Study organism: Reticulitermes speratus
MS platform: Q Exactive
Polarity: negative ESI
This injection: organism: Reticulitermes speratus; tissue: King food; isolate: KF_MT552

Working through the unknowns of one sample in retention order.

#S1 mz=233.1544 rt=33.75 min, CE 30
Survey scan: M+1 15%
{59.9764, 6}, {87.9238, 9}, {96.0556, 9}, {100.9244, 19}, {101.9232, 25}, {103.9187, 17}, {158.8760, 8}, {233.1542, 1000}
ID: Reads as inorganic or metal-containing ion. A better scan would help confirm this. (p = 0.78)

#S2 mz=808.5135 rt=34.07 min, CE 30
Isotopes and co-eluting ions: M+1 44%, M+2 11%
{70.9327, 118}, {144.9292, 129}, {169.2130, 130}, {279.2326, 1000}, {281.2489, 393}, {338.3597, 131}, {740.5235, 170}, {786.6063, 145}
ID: Tentative composition C42H76NNaO10P-. This ion alone may not settle the call.

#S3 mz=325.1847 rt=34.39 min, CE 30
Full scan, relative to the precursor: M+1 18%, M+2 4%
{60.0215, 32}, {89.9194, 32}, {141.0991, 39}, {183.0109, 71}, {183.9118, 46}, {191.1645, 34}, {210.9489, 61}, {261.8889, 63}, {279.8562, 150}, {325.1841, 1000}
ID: Tentative composition C18H29O3S-. The call may need more than this one scan.
